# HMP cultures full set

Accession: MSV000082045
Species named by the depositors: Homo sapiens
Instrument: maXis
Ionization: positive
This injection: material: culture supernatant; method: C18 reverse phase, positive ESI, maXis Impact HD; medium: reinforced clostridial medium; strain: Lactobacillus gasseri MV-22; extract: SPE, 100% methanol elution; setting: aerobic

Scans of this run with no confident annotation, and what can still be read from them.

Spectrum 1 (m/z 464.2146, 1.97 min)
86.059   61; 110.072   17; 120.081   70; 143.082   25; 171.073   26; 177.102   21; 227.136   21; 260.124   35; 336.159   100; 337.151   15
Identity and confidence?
Ion C21H30N5O7+, likely [M+H]+ of C21H29N5O7; structure open. This scan alone may not settle the call.
Peak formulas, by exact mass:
- m/z 86.059 C4H8NO+
- m/z 110.072 C5H8N3+
- m/z 143.082 C6H11N2O2+
- m/z 171.073 C5H9N5O2+•
- m/z 177.102 C10H13N2O+
- m/z 227.136 C6H19N4O5+
- m/z 336.159 C19H20N4O2+•
Chance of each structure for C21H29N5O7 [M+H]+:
- 16% CC(NC(=O)CNC(=O)C1CC(O)CN1C(=O)C(Cc1ccccc1)NC(=O)CN)C(=O)O (in silico)
- 84% not listed

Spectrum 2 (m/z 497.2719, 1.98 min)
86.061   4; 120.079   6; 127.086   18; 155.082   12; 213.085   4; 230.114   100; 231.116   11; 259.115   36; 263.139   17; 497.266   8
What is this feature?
Tentatively CCC(C)C(NC(=O)C1CCCN1C(=O)CN)C(=O)N1CCCC1C(=O)NC(CC(N)=O)C(=O)O or a related isomer (C22H36N6O7, [M+H]+).
Peak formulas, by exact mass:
- m/z 86.061 C4H8NO+
- m/z 127.086 C6H11N2O+
- m/z 155.082 C7H11N2O2+
- m/z 263.139 C14H19N2O3+
- m/z 497.266 C22H37N6O7+ precursor
Chance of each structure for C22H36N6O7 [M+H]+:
- 23% CCC(C)C(NC(=O)C1CCCN1C(=O)CN)C(=O)N1CCCC1C(=O)NC(CC(N)=O)C(=O)O
- 4% CCC(C)C(NC(=O)CNC(=O)C1CCCN1)C(=O)N1CCCC1C(=O)NC(CC(N)=O)C(=O)O (in silico)
- 3% CC(C)CC(NC(=O)C1CCCN1C(=O)CN)C(=O)N1CCCC1C(=O)NC(CC(N)=O)C(=O)O (in silico)
- 70% not listed

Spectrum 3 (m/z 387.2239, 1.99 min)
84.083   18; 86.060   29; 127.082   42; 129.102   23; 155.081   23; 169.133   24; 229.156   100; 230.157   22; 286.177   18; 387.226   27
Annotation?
Ion formula probably C17H31N4O6+.
Peak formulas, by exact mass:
- m/z 86.060 C4H8NO+
- m/z 155.081 C7H11N2O2+
- m/z 169.133 C9H17N2O+
- m/z 229.156 C14H19N3+•
- m/z 387.226 C17H31N4O6+ precursor

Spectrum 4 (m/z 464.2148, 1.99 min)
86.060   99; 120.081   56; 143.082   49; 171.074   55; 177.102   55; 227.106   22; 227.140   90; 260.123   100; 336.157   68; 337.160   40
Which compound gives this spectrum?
Ion C21H30N5O7+, likely [M+H]+ of C21H29N5O7; structure open. This scan alone may not settle the call.
Peak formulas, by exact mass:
- m/z 86.060 C4H8NO+
- m/z 177.102 C10H13N2O+
- m/z 227.106 C15H15O2+
- m/z 227.140 C11H19N2O3+
- m/z 260.123 C10H18N3O5+
Chance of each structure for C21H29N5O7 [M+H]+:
- 16% CC(NC(=O)CNC(=O)C1CC(O)CN1C(=O)C(Cc1ccccc1)NC(=O)CN)C(=O)O (in silico)
- 84% not listed

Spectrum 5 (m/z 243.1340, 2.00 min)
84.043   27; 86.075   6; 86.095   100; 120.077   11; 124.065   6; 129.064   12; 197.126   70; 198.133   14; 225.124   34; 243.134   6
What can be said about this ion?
Ion C11H19N2O4+, likely [M+H]+ of C11H18N2O4; structure open.
Peak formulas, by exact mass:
- m/z 84.043 C4H6NO+
- m/z 86.095 C5H12N+
- m/z 129.064 C5H9N2O2+
- m/z 225.124 C11H17N2O3+ (loss of H2O)
- m/z 243.134 C11H19N2O4+ precursor
Chance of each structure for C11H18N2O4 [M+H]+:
- 7% 3-(5-butan-2-yl-3,6-dioxopiperazin-2-yl)propanoic acid, CCC(C)C1NC(=O)C(CCC(=O)O)NC1=O
- 6% PyroglutamylIsoleucine, CCC(C)C(NC(=O)C1CCC(=O)N1)C(=O)O
- 5% Pyroglutamylleucine, CC(C)CC(NC(=O)C1CCC(=O)N1)C(=O)O
- 82% not listed

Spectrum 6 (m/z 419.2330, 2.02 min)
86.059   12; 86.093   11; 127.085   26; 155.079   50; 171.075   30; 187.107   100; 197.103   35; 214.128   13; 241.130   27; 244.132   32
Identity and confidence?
Low-mass fragments fit 86.059 C4H8NO+. No confident formula. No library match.

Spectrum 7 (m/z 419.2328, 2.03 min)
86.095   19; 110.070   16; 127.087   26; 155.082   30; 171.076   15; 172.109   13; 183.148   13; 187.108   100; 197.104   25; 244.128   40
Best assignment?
Low-mass fragments fit 127.087 C6H11N2O+, 86.095 C5H12N+. No confident formula. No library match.

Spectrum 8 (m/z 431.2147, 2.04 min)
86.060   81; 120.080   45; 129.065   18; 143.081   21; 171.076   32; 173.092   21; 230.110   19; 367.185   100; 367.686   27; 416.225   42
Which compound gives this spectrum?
Ion C18H31N4O8+, likely [M+H]+ of C18H30N4O8; structure open. This scan alone may not settle the call.
Peak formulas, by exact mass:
- m/z 86.060 C4H8NO+
- m/z 129.065 C5H9N2O2+
- m/z 143.081 C6H11N2O2+
- m/z 171.076 C7H11N2O3+
- m/z 173.092 C7H13N2O3+

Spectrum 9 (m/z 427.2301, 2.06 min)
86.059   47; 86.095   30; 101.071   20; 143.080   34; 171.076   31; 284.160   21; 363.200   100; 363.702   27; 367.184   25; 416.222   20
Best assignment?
Low-mass fragments fit 101.071 C4H9N2O+, 86.095 C5H12N+, 86.059 C4H8NO+. No confident formula. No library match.

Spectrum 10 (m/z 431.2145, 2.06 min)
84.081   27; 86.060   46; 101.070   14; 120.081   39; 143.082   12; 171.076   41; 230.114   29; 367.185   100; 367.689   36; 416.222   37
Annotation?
Ion C18H31N4O8+, likely [M+H]+ of C18H30N4O8; structure open. This scan alone may not settle the call.
Peak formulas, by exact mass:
- m/z 84.081 C5H10N+
- m/z 86.060 C4H8NO+
- m/z 101.070 C4H9N2O+
- m/z 143.082 C6H11N2O2+
- m/z 171.076 C7H11N2O3+
- m/z 230.114 C9H16N3O4+
Chance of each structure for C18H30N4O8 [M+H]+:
- 4% CC(C)CC(NC(=O)C(CC(=O)O)NC(=O)C(N)CO)C(=O)N1CCCC1C(=O)O (in silico)
- 3% CC(C)CC(NC(=O)C(CO)NC(=O)C(N)CC(=O)O)C(=O)N1CCCC1C(=O)O (in silico)
- 3% CCC(C)C(NC(=O)C(CO)NC(=O)C(N)CC(=O)O)C(=O)N1CCCC1C(=O)O (in silico)
- 3% CCC(C)C(NC(=O)C(CC(=O)O)NC(=O)C(N)CO)C(=O)N1CCCC1C(=O)O (in silico)
- 87% not listed

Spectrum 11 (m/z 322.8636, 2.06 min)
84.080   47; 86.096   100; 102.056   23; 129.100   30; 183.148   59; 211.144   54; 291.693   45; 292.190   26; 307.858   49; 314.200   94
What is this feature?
Low-mass fragments fit 102.056 C4H8NO2+, 86.096 C5H12N+, 84.080 C5H10N+. No confident formula. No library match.

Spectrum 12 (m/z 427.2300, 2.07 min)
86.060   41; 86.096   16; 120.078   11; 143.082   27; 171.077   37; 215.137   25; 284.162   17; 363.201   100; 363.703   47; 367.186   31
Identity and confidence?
Low-mass fragments fit 86.096 C5H12N+, 86.060 C4H8NO+. No confident formula. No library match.

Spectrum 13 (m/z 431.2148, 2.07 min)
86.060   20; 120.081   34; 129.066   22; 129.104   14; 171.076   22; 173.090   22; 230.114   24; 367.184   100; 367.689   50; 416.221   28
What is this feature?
Ion formula probably C18H31N4O8+. This scan alone may not settle the call.

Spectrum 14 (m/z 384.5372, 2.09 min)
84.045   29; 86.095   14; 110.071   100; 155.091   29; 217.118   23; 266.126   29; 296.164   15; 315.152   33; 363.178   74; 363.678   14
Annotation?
Low-mass fragments fit 86.095 C5H12N+, 84.045 C4H6NO+. No confident formula. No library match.

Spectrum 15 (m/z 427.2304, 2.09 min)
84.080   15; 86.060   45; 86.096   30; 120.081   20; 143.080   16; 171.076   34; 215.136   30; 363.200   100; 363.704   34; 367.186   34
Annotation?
Low-mass fragments fit 86.096 C5H12N+, 86.060 C4H8NO+, 84.080 C5H10N+. No confident formula. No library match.
